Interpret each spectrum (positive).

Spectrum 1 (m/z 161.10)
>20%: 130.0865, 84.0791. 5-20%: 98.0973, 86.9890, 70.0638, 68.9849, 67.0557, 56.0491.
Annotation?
Reads as inorganic or metal-containing ion. This scan alone may not settle the call. (p = 0.78). It comes off at 0.9 min.

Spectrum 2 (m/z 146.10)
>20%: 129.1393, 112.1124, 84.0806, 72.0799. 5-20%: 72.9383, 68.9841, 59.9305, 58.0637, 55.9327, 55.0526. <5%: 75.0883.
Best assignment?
Reads as inorganic or metal-containing ion. This scan alone may not settle the call. (p = 0.78). It comes off at 0.9 min.

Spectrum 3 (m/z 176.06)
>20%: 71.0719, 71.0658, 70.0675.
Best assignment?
Reads as inorganic or metal-containing ion. This scan alone may not settle the call. (p = 0.78). It comes off at 1.0 min.

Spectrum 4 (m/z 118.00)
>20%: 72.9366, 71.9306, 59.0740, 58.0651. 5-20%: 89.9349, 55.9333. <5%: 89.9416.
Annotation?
Reads as inorganic or metal-containing ion. (p = 0.80). It comes off at 0.9 min.

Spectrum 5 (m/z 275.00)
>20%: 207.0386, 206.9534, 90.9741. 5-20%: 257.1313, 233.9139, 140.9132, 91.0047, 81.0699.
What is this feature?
Reads as inorganic or metal-containing ion. (p = 0.80). It comes off at 0.9 min.

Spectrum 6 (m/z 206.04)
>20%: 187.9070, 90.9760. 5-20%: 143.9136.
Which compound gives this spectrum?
Reads as inorganic or metal-containing ion. (p = 0.80). It comes off at 0.9 min.

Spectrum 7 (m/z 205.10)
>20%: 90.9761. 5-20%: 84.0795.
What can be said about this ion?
Reads as inorganic or metal-containing ion. This scan alone may not settle the call. (p = 0.78) The spectrum may be mixed. It comes off at 0.9 min.

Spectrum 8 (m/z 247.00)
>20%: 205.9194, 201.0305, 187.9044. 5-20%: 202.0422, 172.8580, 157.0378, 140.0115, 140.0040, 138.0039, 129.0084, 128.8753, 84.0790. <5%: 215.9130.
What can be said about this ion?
Reads as inorganic or metal-containing ion. This scan alone may not settle the call. (p = 0.78). It comes off at 0.9 min.

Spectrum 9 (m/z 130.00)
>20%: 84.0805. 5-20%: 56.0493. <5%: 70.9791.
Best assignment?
Reads as inorganic or metal-containing ion. This scan alone may not settle the call. (p = 0.78). It comes off at 0.9 min.

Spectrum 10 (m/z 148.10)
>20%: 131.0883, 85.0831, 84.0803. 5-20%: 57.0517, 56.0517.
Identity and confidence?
Reads as inorganic or metal-containing ion. This scan alone may not settle the call. (p = 0.78). It comes off at 1.0 min.

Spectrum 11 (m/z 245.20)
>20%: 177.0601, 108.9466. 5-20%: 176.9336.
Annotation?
Reads as inorganic or metal-containing ion. This scan alone may not settle the call. (p = 0.78). It comes off at 0.9 min.

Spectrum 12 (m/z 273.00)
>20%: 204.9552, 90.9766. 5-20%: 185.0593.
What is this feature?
Reads as inorganic or metal-containing ion. (p = 0.80). It comes off at 0.9 min.

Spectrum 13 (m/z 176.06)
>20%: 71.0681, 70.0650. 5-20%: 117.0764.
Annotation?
Reads as inorganic or metal-containing ion. This scan alone may not settle the call. (p = 0.78). It comes off at 0.9 min.

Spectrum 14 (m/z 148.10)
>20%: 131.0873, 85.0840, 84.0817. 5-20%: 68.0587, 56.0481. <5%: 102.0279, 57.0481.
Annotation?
Reads as inorganic or metal-containing ion. This scan alone may not settle the call. (p = 0.78). It comes off at 0.9 min.

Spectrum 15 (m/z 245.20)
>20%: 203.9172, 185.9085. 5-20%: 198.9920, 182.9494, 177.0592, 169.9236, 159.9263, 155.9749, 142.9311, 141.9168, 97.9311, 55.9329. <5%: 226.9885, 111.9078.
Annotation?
Reads as inorganic or metal-containing ion. (p = 0.80). It comes off at 0.9 min.

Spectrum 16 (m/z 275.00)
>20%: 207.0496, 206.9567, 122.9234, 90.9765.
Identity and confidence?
Reads as inorganic or metal-containing ion. (p = 0.80). It comes off at 0.9 min.

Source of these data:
Organism: Mus musculus
Mass spectrometer: ABI Sciex 5600 TripleTOF
Study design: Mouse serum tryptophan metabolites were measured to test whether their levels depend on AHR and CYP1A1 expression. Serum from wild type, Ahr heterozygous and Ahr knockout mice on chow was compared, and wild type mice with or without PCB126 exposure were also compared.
Material: serum
Genotype: wild type
Treatment: none (chow diet)
Sample metadata: chromatography: Reversed phase; ACQUITY UPLC BEH C18 (100 x 2.1mm,1.7um)
Study: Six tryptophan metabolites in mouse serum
